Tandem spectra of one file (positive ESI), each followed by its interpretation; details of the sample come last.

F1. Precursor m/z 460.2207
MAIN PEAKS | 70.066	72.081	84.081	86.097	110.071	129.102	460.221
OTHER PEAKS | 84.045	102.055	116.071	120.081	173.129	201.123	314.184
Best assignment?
Ion C25H31N3NaO4+, likely [M+Na]+ of C25H31N3O4; structure open. Observed at 2.9 min.
Candidates for C25H31N3O4 [M+Na]+, with the chance of each: 0.14 Dicoumaroyl Spermidine, O=C(C=Cc1ccc(O)cc1)NCCCCNCCCNC(=O)C=Cc1ccc(O)cc1; 0.13 O=C1CC(c2ccc(O)cc2)NCCCN(C(=O)C=Cc2ccc(O)cc2)CCCCN1; 0.08 Lunarine, O=C1CCC23C=CC(=O)NCCCCNCCCNC(=O)C=Cc4ccc(c2c4)OC3C1; 0.65 not listed

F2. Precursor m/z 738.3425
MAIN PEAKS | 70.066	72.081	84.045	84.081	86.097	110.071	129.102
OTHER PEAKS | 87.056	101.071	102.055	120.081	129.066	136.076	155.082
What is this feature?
Best ion formula, uncertain: C34H49N7NaO10+. Another ion of the same compound would help confirm this. Observed at 2.9 min.

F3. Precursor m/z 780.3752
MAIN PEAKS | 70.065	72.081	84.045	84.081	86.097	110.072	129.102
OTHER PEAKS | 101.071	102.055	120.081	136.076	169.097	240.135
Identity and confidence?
Low-mass fragments fit 120.081 C8H10N+, 102.055 C4H8NO2+, 101.071 C4H9N2O+, 86.097 C5H12N+, 84.081 C5H10N+, 84.045 C4H6NO+, 72.081 C4H10N+, 70.065 C4H8N+. Possible markers: 86.097 (leucine or isoleucine immonium), 84.081 (lysine or pipecolate immonium), 84.045 (glutamate or glutamine fragment). No formula scored well. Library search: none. Observed at 2.9 min.

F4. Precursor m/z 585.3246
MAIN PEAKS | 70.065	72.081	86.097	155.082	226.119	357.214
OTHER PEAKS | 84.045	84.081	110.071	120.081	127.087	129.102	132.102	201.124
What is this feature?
Ion C26H45N6O9+, likely [M+H]+ of C26H44N6O9; structure open. Observed at 2.9 min.

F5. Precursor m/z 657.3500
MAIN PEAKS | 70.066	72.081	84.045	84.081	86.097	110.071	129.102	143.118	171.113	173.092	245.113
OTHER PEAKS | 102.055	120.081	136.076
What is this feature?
Best ion formula, uncertain: C29H49N6O11+. Observed at 3.0 min.

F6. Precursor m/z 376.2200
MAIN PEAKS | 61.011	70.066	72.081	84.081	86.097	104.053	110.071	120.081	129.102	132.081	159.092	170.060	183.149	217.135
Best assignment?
Low-mass fragments fit 159.092 C10H11N2+, 132.081 C9H10N+, 120.081 C8H10N+, 110.071 C5H8N3+, 86.097 C5H12N+, 84.081 C5H10N+, 72.081 C4H10N+, 70.066 C4H8N+. Possible markers: 159.092 (tryptophan immonium), 120.081 (phenylalanine immonium), 110.071 (histidine immonium). No formula scored well. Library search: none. Observed at 3.0 min.

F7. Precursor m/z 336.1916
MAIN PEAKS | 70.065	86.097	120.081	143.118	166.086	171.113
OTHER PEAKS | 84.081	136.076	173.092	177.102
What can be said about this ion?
[M+H]+ of C17H25N3O4; a weak lead is Gly-Leu-Phe, CC(C)CC(NC(=O)CN)C(=O)NC(Cc1ccccc1)C(=O)O or something close to it. Observed at 3.0 min.
Candidates for C17H25N3O4 [M+H]+, with the chance of each: 0.29 Gly-Leu-Phe, CC(C)CC(NC(=O)CN)C(=O)NC(Cc1ccccc1)C(=O)O; 0.05 Gly-Phe-Leu, CC(C)CC(NC(=O)C(Cc1ccccc1)NC(=O)CN)C(=O)O; 0.05 Gly-Phe-Ile, CCC(C)C(NC(=O)C(Cc1ccccc1)NC(=O)CN)C(=O)O; 0.05 Gly-Ile-Phe, CCC(C)C(NC(=O)CN)C(=O)NC(Cc1ccccc1)C(=O)O; 0.56 not listed

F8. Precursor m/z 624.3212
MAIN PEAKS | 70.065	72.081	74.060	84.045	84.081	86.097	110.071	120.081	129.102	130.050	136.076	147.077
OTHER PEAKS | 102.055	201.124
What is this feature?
Low-mass fragments fit 147.077 C5H11N2O3+, 120.081 C8H10N+, 110.071 C5H8N3+, 86.097 C5H12N+, 84.081 C5H10N+, 84.045 C4H6NO+, 72.081 C4H10N+, 70.065 C4H8N+. Possible markers: 120.081 (phenylalanine immonium), 110.071 (histidine immonium), 86.097 (leucine or isoleucine immonium). No formula scored well. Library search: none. Observed at 3.0 min.

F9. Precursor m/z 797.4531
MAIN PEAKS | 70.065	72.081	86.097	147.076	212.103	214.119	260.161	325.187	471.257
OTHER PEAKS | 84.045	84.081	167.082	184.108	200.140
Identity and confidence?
Ion C35H61N10O11+, likely [M+H]+ of C35H60N10O11; structure open. Class: Polypeptides. Observed at 3.0 min.

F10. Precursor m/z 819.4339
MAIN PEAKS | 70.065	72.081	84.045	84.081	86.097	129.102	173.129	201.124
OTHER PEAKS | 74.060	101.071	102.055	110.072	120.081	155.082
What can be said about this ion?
Ion C35H60N10NaO11+, likely [M+Na]+ of C35H60N10O11; structure open. Another ion of the same compound would help confirm this. Observed at 3.0 min.

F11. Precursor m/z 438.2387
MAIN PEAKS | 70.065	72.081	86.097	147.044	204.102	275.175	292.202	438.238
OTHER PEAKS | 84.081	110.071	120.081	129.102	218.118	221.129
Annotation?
[M+H]+ of C25H31N3O4; best candidate, uncertain: Dicoumaroyl Spermidine, O=C(C=Cc1ccc(O)cc1)NCCCCNCCCNC(=O)C=Cc1ccc(O)cc1. Observed at 3.0 min.
Candidates for C25H31N3O4 [M+H]+, with the chance of each: 0.51 Dicoumaroyl Spermidine, O=C(C=Cc1ccc(O)cc1)NCCCCNCCCNC(=O)C=Cc1ccc(O)cc1; 0.09 O=C1CC(c2ccc(O)cc2)NCCCN(C(=O)C=Cc2ccc(O)cc2)CCCCN1; 0.03 O=C1CC(c2ccc(O)cc2)NCCCCN(C(=O)C=Cc2ccc(O)cc2)CCCN1 (in silico); 0.37 not listed

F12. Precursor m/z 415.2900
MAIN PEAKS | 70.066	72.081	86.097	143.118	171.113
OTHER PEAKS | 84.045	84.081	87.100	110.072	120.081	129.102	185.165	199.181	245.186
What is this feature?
[M+H]+ of C20H38N4O5; a weak lead is CC(C)CC(NC(=O)C(CC(C)C)NC(=O)C(NC(=O)C(C)N)C(C)C)C(=O)O or something close to it. Class: Polypeptides. Observed at 3.1 min.

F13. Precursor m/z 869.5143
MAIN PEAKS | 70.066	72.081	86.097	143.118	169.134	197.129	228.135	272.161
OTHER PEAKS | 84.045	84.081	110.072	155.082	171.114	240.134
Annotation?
Low-mass fragments fit 169.134 C9H17N2O+, 155.082 C7H11N2O2+, 143.118 C7H15N2O+, 86.097 C5H12N+, 84.081 C5H10N+, 84.045 C4H6NO+, 72.081 C4H10N+, 70.066 C4H8N+. Possible markers: 86.097 (leucine or isoleucine immonium), 70.066 (proline immonium). No formula scored well. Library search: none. Observed at 3.1 min.

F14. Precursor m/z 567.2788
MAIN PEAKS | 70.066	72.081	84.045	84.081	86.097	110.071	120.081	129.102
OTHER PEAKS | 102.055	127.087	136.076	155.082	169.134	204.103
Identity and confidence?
Low-mass fragments fit 155.082 C7H11N2O2+, 120.081 C8H10N+, 110.071 C5H8N3+, 86.097 C5H12N+, 84.081 C5H10N+, 84.045 C4H6NO+, 72.081 C4H10N+, 70.066 C4H8N+. Possible markers: 120.081 (phenylalanine immonium), 110.071 (histidine immonium), 86.097 (leucine or isoleucine immonium). No formula scored well. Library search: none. Observed at 3.1 min.

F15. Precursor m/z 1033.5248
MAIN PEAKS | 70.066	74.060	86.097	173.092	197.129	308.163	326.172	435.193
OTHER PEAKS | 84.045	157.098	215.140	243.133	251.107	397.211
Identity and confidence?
Low-mass fragments fit 173.092 C7H13N2O3+, 86.097 C5H12N+, 84.045 C4H6NO+, 74.060 C3H8NO+, 70.066 C4H8N+. Possible markers: 86.097 (leucine or isoleucine immonium), 70.066 (proline immonium). No formula scored well. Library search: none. Observed at 3.1 min.

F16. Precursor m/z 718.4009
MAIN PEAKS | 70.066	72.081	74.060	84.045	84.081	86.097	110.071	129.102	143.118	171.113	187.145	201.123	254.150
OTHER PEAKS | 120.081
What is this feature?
Best ion formula, uncertain: C31H56N7O12+. Observed at 3.1 min.

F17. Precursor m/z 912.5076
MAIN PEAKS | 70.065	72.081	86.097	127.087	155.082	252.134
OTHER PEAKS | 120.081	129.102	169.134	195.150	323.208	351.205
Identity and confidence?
Low-mass fragments fit 169.134 C9H17N2O+, 155.082 C7H11N2O2+, 127.087 C6H11N2O+, 120.081 C8H10N+, 86.097 C5H12N+, 72.081 C4H10N+, 70.065 C4H8N+. Possible markers: 86.097 (leucine or isoleucine immonium), 70.065 (proline immonium). No formula scored well. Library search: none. Observed at 3.1 min.

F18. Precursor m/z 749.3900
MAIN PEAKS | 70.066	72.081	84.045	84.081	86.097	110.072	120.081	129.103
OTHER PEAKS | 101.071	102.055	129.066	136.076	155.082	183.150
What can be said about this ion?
Low-mass fragments fit 129.066 C5H9N2O2+, 120.081 C8H10N+, 102.055 C4H8NO2+, 86.097 C5H12N+, 84.081 C5H10N+, 84.045 C4H6NO+, 72.081 C4H10N+, 70.066 C4H8N+. Possible markers: 120.081 (phenylalanine immonium), 86.097 (leucine or isoleucine immonium), 84.081 (lysine or pipecolate immonium). No formula scored well. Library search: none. Observed at 3.1 min.

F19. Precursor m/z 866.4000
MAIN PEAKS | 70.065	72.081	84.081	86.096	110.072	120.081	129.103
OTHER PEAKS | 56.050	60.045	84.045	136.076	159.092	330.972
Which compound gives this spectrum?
Ion C41H56N9O12+, likely [M+H]+ of C41H55N9O12; structure open. A better scan would help confirm this. Observed at 3.2 min.

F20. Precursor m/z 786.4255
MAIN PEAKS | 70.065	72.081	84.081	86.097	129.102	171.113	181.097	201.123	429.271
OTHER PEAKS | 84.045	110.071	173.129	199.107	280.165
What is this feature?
Low-mass fragments fit 173.129 C8H17N2O2+, 171.113 C8H15N2O2+, 110.071 C5H8N3+, 86.097 C5H12N+, 84.081 C5H10N+, 84.045 C4H6NO+, 72.081 C4H10N+, 70.065 C4H8N+. Possible markers: 86.097 (leucine or isoleucine immonium), 84.081 (lysine or pipecolate immonium), 70.065 (proline immonium). No formula scored well. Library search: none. Observed at 3.2 min.

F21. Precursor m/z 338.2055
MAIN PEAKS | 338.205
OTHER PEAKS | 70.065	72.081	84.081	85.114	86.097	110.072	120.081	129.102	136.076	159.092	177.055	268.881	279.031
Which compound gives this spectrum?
Low-mass fragments fit 136.076 C8H10NO+, 120.081 C8H10N+, 110.072 C5H8N3+, 86.097 C5H12N+, 84.081 C5H10N+, 72.081 C4H10N+, 70.065 C4H8N+. Possible markers: 120.081 (phenylalanine immonium), 110.072 (histidine immonium), 86.097 (leucine or isoleucine immonium). Candidate ion formulas, none certain: C15H29N3NaO4+ (83% of fragment height). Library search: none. Observed at 3.2 min.

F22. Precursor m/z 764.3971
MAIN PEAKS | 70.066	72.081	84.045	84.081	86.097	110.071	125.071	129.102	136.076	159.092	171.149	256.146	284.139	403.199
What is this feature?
[M+H]+ of C39H53N7O9; probably CC(C)C(N)C(=O)NC(C(=O)NC(Cc1ccc(O)cc1)C(=O)N1CCCC1C(=O)NC(Cc1c[nH]c2ccccc12)C(=O)NC(C(=O)O)C(C)O)C(C)C or a near isomer. Observed at 3.3 min.
Candidates for C39H53N7O9 [M+H]+, with the chance of each: 0.74 CC(C)C(N)C(=O)NC(C(=O)NC(Cc1ccc(O)cc1)C(=O)N1CCCC1C(=O)NC(Cc1c[nH]c2ccccc12)C(=O)NC(C(=O)O)C(C)O)C(C)C; 0.26 not listed

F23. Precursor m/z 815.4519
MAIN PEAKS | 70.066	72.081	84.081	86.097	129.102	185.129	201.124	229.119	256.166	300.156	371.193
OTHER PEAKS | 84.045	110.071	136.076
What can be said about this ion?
Low-mass fragments fit 136.076 C8H10NO+, 110.071 C5H8N3+, 86.097 C5H12N+, 84.081 C5H10N+, 84.045 C4H6NO+, 72.081 C4H10N+, 70.066 C4H8N+. Possible markers: 86.097 (leucine or isoleucine immonium), 84.081 (lysine or pipecolate immonium), 70.066 (proline immonium). No formula scored well. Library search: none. Observed at 3.3 min.

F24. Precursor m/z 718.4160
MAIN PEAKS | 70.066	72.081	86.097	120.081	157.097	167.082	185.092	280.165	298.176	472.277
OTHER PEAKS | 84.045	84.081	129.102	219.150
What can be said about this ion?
Ion C35H56N7O9+, likely [M+H]+ of C35H55N7O9; structure open. Observed at 3.3 min.

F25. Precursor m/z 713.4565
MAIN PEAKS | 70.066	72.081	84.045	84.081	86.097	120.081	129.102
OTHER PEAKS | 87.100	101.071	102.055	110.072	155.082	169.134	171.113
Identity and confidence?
Best ion formula, uncertain: C33H61N8O9+. Observed at 3.3 min.

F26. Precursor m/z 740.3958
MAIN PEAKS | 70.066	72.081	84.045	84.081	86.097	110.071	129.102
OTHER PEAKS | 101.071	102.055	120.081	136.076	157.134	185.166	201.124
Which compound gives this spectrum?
Best ion formula, uncertain: C35H55N7NaO9+. Another ion of the same compound would help confirm this. Observed at 3.3 min.

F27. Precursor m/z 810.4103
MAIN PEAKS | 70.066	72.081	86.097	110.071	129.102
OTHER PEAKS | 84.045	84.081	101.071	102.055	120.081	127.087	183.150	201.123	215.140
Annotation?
Best ion formula, uncertain: C37H57N9NaO10+. Another ion of the same compound would help confirm this. Observed at 3.4 min.

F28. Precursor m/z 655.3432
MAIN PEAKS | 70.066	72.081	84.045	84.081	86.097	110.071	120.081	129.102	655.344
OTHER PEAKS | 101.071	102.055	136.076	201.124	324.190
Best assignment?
Ion C31H48N6NaO8+, likely [M+Na]+ of C31H48N6O8; structure open. Another ion of the same compound would help confirm this. Observed at 3.4 min.

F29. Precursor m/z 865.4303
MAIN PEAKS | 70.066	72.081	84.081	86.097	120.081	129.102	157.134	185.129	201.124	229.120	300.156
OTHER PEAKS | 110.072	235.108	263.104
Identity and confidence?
Best ion formula, uncertain: C39H61N8O14+. Observed at 3.4 min.

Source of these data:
Source: Mus musculus
MS platform: Q Exactive
Preparation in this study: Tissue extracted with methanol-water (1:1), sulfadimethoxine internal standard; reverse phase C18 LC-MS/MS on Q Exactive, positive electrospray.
Run details: method: reverse phase C18, positive ESI, Q Exactive; extract: methanol-water (1:1); material: jejunum
Study: ABX 3D Mouse Plates 1-16
